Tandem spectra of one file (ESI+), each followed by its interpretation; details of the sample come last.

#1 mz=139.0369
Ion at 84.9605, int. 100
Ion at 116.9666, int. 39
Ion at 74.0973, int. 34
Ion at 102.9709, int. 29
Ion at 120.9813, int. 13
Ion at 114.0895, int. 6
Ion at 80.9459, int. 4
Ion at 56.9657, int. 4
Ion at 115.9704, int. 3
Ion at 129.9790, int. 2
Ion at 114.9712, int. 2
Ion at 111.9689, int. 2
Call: Tentative composition C5H8NaO3+. This ion alone may not settle the call. Some main peaks are unassigned, so the spectrum may be mixed. Retention 4.1 min.

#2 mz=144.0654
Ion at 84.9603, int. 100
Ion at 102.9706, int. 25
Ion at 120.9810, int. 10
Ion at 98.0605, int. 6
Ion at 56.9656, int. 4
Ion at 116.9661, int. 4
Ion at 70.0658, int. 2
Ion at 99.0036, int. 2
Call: Tentative composition C6H10NO3+. This ion alone may not settle the call. Some main peaks are unassigned, so the spectrum may be mixed. Retention 4.2 min.

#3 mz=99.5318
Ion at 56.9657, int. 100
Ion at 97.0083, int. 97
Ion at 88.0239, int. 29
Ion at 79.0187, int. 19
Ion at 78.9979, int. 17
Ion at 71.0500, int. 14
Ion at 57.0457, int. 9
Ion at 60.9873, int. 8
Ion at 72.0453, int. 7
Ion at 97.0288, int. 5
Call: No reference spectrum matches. Formula: undetermined. Retention 4.1 min.

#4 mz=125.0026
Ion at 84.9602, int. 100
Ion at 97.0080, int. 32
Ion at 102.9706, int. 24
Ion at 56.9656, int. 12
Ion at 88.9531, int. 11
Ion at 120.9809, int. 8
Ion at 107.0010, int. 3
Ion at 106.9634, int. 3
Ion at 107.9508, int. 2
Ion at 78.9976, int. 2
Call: Likely inorganic or metal-containing ion. Retention 4.1 min.

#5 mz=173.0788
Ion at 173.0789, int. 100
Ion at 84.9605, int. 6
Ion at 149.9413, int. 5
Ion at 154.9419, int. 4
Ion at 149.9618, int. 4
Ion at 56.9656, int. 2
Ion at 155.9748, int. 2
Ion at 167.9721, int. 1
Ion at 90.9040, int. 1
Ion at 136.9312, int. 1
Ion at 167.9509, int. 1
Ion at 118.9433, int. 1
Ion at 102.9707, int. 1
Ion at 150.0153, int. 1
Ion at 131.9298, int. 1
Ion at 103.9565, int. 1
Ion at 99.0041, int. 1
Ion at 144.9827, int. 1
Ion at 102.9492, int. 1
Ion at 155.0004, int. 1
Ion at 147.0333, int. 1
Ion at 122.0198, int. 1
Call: Tentative composition C6H14NaO4+. The call may need more than this one scan. Retention 4.1 min.

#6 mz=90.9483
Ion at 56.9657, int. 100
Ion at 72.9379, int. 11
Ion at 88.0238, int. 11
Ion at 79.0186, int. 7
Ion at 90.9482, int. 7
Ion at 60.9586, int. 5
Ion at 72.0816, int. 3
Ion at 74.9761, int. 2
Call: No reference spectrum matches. Formula: undetermined. Precursor loses H2O to 72.9379. Retention 4.1 min.

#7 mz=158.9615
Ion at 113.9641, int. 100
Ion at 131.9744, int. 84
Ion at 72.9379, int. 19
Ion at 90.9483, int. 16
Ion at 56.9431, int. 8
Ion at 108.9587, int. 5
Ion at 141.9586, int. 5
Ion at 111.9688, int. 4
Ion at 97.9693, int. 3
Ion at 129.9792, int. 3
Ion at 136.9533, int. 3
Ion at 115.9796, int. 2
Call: Likely inorganic or metal-containing ion. Retention 4.1 min.

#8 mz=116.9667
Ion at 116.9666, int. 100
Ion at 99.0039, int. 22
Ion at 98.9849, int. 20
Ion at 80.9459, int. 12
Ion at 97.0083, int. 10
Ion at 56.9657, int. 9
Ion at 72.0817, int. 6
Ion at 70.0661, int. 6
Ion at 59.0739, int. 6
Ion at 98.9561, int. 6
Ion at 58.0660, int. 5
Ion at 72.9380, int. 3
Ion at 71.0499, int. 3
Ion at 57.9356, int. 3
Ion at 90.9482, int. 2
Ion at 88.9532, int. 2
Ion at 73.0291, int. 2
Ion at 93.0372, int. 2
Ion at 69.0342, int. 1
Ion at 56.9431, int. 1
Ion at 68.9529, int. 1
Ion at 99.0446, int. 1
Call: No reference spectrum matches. Formula: undetermined. Precursor loses H2O to 98.9561, 2 H2O to 80.9459. Retention 4.3 min.

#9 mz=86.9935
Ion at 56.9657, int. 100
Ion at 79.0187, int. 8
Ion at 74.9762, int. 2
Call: Likely inorganic or metal-containing ion. Retention 4.2 min.

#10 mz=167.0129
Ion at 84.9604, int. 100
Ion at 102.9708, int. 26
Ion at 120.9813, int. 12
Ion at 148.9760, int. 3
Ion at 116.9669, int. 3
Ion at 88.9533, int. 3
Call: Likely inorganic or metal-containing ion. Retention 4.2 min.

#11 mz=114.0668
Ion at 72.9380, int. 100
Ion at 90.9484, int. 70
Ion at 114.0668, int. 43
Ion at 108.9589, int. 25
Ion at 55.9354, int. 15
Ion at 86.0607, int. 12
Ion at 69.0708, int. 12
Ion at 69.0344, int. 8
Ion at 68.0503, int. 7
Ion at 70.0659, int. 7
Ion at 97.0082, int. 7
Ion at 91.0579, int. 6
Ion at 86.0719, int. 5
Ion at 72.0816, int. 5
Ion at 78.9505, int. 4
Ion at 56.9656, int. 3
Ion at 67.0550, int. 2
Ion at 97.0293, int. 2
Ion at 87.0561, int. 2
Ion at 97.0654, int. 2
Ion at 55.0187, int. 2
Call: Tentative composition C4H8N3O+. The call may need more than this one scan. Some main peaks are unassigned, so the spectrum may be mixed. Retention 4.1 min.

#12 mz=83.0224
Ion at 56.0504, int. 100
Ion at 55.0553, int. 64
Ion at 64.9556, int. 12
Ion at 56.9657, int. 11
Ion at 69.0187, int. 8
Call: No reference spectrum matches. Formula: undetermined. Retention 4.2 min.

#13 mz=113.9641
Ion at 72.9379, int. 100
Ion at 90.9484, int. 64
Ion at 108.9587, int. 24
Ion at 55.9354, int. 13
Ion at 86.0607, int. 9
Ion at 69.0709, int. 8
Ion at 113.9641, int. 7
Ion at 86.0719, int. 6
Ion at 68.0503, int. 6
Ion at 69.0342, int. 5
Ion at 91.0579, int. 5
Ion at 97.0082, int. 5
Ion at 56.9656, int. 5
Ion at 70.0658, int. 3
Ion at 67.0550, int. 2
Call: Probably not a sample metabolite as such: iron adduct ion, FeC2H4NO+. Retention 4.2 min.

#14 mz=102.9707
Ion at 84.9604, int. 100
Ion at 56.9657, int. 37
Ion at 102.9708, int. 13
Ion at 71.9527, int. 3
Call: Likely inorganic or metal-containing ion. Retention 4.2 min.

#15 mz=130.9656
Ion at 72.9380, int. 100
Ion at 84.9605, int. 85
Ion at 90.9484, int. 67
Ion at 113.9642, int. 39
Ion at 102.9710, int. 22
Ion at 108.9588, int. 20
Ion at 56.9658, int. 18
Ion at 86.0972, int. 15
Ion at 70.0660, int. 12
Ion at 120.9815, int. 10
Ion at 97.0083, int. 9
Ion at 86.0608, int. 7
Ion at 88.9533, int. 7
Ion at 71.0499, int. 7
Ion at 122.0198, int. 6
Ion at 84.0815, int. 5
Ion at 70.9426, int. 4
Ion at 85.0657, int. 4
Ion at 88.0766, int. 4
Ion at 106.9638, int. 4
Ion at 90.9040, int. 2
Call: Likely inorganic or metal-containing ion. Retention 4.3 min.

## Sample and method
Organism or sample type: Equus caballus
Sample: method: dd-MS2 acquisition; material: blood plasma; health: equine metabolic syndrome (EMS treated group)
Project: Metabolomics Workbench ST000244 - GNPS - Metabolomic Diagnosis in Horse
